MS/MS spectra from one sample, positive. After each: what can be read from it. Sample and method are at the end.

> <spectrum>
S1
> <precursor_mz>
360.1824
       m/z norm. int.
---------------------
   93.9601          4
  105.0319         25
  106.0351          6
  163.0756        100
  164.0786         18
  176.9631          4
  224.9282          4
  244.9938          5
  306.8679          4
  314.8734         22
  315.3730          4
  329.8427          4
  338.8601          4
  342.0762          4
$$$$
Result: Ion formula C20H26NO5+; adduct and structure open. A better scan would help confirm this. Eluted at 689 s.
Peaks: 163.0756 C10H11O2+

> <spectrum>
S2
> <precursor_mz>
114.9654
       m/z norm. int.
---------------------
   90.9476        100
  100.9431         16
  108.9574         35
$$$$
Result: Likely inorganic or metal-containing ion. Eluted at 705 s.

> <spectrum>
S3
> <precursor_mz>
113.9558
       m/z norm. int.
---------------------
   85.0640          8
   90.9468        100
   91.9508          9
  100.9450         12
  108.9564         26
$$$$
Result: Likely inorganic or metal-containing ion. A better scan would help confirm this. Eluted at 711 s.

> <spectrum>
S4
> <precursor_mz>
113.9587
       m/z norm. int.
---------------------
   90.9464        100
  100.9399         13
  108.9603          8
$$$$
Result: Likely inorganic or metal-containing ion. A better scan would help confirm this. Eluted at 718 s.

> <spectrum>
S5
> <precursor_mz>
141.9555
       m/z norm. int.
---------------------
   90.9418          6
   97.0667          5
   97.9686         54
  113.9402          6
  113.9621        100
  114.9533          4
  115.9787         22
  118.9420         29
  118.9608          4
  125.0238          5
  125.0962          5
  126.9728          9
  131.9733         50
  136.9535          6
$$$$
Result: Likely inorganic or metal-containing ion. Eluted at 722 s.

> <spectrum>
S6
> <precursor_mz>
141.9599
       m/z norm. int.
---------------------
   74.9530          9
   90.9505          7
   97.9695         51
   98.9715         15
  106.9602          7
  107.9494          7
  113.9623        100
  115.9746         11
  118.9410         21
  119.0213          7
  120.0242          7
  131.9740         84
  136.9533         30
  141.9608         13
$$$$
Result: Likely inorganic or metal-containing ion. Eluted at 724 s.

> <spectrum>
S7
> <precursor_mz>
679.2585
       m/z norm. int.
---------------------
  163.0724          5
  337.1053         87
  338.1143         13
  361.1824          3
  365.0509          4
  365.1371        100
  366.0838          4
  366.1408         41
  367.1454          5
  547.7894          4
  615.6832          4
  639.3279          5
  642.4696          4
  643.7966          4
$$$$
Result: Ranked ion formulas (unconfirmed): C31H44NaO15+, score 0.08. Eluted at 732 s.

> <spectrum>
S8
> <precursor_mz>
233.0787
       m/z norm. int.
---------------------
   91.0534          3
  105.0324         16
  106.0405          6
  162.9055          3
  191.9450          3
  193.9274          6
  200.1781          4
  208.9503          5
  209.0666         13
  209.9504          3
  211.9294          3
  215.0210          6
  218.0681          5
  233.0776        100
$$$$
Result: Tentative composition C11H14NaO4+. A better scan would help confirm this. Eluted at 734 s.

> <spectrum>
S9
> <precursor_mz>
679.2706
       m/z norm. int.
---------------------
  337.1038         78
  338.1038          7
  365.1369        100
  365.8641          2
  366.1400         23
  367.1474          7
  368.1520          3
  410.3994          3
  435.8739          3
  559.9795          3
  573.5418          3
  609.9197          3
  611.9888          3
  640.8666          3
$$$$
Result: Tentative composition C35H44NaO12+. A better scan would help confirm this. Eluted at 735 s.
Peaks: 367.1474 C29H19+ | 337.1038 C18H18NaO5+

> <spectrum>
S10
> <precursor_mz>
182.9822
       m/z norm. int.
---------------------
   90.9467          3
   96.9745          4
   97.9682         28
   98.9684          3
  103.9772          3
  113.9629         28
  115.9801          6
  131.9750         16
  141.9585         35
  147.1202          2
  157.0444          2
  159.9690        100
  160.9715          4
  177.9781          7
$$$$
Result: Likely inorganic or metal-containing ion. Eluted at 735 s.

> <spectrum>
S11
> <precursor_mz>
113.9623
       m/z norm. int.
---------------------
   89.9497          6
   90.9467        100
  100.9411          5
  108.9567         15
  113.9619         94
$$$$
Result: Likely inorganic or metal-containing ion. A better scan would help confirm this. Eluted at 737 s.

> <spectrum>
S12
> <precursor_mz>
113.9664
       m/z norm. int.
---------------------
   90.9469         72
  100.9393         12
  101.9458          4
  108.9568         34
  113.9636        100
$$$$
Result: Likely inorganic or metal-containing ion. A better scan would help confirm this. Eluted at 741 s.

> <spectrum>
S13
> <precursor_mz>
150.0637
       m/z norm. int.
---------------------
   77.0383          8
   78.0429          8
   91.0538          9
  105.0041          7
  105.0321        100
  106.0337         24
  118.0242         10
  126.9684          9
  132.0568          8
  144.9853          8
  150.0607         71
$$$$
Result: Ion formula C9H9O2+; adduct and structure open. What was isolated is the M+1 isotope of that ion. Eluted at 743 s.

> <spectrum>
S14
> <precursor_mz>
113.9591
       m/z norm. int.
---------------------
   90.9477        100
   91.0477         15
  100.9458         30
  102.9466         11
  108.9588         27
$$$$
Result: Likely inorganic or metal-containing ion. Eluted at 744 s.

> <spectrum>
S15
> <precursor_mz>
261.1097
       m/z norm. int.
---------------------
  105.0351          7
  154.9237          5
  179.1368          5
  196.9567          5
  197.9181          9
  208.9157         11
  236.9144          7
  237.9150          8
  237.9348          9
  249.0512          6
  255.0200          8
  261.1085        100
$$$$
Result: Ion formula C13H18NaO4+; adduct and structure open. This ion alone may not settle the call. Eluted at 745 s.

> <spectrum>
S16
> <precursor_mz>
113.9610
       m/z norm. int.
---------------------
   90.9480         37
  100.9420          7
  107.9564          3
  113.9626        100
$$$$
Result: Likely inorganic or metal-containing ion. A better scan would help confirm this. Eluted at 745 s.

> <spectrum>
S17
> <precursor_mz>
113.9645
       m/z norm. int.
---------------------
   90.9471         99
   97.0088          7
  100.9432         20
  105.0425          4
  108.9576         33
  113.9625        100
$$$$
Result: Probably not a sample metabolite as such: iron adduct ion, FeC2H4NO+. Eluted at 753 s.

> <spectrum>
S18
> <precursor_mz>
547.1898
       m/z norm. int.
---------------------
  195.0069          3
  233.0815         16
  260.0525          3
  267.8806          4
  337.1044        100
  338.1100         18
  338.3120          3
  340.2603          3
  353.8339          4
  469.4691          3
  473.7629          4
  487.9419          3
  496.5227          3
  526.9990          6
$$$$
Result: Tentative composition C30H31N2O6S+. Eluted at 758 s.
Peaks: 337.1044 C24H17S+ | 233.0815 C13H13O4+

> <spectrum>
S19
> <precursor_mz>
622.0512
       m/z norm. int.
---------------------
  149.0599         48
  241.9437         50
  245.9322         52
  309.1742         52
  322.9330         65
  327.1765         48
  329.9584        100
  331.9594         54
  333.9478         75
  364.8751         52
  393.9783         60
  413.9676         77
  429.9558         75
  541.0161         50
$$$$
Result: Likely inorganic or metal-containing ion. Eluted at 761 s.

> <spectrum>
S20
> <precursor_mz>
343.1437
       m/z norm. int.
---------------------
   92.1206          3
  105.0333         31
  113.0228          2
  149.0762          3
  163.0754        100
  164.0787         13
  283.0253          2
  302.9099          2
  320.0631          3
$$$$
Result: Ranked ion formulas (unconfirmed): C14H23N4O4S+, score 0.19. Eluted at 767 s.

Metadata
Source: Homo sapiens
Acquired on: maXis
Preparation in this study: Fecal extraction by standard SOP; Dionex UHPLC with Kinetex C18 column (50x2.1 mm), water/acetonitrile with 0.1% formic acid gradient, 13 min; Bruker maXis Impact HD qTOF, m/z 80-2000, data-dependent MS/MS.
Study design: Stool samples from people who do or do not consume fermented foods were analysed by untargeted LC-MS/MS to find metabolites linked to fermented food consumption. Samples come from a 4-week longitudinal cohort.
Material: feces
Data set: Danone fermentation study
